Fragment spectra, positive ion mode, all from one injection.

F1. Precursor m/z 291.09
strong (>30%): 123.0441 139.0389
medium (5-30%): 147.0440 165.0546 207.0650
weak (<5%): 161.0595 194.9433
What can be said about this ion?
By mass alone: 139.0389 C7H7O3+, 123.0441 C7H7O2+. Elutes at 0.9 min.

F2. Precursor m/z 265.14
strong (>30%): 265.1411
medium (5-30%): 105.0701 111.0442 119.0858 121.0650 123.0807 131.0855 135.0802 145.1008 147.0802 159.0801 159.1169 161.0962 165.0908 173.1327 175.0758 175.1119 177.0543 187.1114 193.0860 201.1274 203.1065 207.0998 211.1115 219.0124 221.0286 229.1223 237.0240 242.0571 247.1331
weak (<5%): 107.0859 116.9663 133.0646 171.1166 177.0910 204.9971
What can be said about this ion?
By mass alone: 123.0807 C8H11O+, 111.0442 C6H7O2+, 107.0859 C8H11+. Elutes at 0.9 min.

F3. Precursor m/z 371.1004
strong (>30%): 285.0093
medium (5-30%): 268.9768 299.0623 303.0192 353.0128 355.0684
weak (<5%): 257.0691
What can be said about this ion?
Reads as siloxane background ion. Estimated probability 0.95. Elutes at 0.9 min.

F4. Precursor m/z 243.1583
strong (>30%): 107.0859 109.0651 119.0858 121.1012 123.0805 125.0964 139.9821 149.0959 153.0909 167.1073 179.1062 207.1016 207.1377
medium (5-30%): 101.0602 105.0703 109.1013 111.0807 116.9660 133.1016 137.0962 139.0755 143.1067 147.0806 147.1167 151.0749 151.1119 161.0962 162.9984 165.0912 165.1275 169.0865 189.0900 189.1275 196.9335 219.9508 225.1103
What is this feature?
By mass alone: 169.0865 C9H13O3+, 167.1073 C10H15O2+, 165.1275 C11H17O+, 151.1119 C10H15O+, 143.1067 C8H15O2+, 139.0755 C8H11O2+, 137.0962 C9H13O+, 125.0964 C8H13O+, 123.0805 C8H11O+, 111.0807 C7H11O+, 109.1013 C8H13+, 109.0651 C7H9O+, 107.0859 C8H11+, 101.0602 C5H9O2+. Elutes at 0.9 min.

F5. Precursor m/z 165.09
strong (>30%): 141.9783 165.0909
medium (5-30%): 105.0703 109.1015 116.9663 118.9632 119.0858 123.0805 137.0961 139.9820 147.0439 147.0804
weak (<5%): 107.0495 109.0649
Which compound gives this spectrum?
By mass alone: 137.0961 C9H13O+, 123.0805 C8H11O+, 119.0858 C9H11+, 109.1015 C8H13+, 105.0703 C8H9+. Elutes at 0.9 min.

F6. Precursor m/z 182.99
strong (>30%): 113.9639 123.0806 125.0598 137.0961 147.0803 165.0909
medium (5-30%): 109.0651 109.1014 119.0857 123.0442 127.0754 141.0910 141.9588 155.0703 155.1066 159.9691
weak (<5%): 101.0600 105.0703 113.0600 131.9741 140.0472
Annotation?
Reads as inorganic or metal-containing ion. A better scan would help confirm this. Estimated probability 0.78. Elutes at 0.9 min.

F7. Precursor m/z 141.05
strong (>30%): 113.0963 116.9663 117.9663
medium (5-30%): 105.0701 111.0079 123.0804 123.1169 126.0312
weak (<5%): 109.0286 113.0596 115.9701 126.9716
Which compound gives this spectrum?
Not annotated. Elutes at 0.9 min.

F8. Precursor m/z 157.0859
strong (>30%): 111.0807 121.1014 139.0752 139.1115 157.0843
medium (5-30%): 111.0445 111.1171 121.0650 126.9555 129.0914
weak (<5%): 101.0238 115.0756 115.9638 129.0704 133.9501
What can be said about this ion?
By mass alone: 129.0914 C7H13O2+, 111.0807 C7H11O+, 111.0445 C6H7O2+. Elutes at 0.9 min.

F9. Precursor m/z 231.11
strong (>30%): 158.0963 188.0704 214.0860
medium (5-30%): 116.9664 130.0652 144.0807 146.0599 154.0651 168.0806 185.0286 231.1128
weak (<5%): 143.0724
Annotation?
No annotation. Elutes at 0.9 min.

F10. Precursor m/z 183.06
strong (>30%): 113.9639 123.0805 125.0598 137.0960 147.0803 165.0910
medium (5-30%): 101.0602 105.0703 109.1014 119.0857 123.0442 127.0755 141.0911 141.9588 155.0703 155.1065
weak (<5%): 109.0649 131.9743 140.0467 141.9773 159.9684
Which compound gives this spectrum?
By mass alone: 123.0805 C8H11O+, 105.0703 C8H9+. Elutes at 0.9 min.

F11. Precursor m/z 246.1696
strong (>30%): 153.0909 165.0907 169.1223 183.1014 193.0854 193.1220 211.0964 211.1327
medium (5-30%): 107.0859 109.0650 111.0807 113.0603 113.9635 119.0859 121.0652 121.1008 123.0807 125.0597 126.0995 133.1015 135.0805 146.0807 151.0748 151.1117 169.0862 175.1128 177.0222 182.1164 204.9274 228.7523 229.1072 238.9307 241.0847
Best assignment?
By mass alone: 169.1223 C10H17O2+, 146.0807 C6H12NO3+, 113.0603 C6H9O2+, 111.0807 C7H11O+. Elutes at 1.0 min.

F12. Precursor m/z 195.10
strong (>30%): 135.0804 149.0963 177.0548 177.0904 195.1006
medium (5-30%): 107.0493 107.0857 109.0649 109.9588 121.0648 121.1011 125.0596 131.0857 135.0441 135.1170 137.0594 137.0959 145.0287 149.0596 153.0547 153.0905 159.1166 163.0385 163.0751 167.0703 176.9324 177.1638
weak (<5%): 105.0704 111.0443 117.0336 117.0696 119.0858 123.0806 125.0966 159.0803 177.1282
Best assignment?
By mass alone: 153.0547 C8H9O3+, 149.0963 C10H13O+, 137.0959 C9H13O+, 135.1170 C10H15+, 135.0804 C9H11O+, 131.0857 C10H11+, 125.0596 C7H9O2+, 121.0648 C8H9O+, 109.0649 C7H9O+, 107.0857 C8H11+, 107.0493 C7H7O+. Elutes at 1.0 min.

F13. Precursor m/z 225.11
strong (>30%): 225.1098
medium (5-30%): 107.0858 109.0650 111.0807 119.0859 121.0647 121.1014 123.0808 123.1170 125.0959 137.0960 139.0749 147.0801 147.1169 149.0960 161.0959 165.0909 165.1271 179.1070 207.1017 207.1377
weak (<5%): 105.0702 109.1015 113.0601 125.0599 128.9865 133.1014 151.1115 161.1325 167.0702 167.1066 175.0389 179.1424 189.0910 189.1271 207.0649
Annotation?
By mass alone: 165.1271 C11H17O+, 151.1115 C10H15O+, 125.0959 C8H13O+, 123.1170 C9H15+, 113.0601 C6H9O2+, 111.0807 C7H11O+, 109.1015 C8H13+. Elutes at 1.0 min.

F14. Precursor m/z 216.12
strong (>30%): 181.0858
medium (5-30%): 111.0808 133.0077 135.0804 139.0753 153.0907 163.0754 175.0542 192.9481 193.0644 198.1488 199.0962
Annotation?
No annotation. Elutes at 1.0 min.

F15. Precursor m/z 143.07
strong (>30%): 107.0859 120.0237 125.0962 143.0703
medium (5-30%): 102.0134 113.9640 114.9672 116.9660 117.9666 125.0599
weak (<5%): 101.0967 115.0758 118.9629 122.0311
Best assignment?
By mass alone: 125.0599 C7H9O2+. Elutes at 1.0 min.

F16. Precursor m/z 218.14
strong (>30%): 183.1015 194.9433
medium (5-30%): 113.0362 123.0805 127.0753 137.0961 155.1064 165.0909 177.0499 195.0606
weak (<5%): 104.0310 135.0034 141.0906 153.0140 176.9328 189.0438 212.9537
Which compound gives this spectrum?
By mass alone: 155.1064 C9H15O2+, 127.0753 C7H11O2+. Elutes at 1.0 min.

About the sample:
Listed for the study as a whole: Homo sapiens, Felis catus
Acquired on: qExactive
Method: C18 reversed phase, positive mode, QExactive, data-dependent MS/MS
Extract: 70% methanol swab extract
Data set: Fermentation Festival Samples GNPS
Keywords: Fermentation
Repository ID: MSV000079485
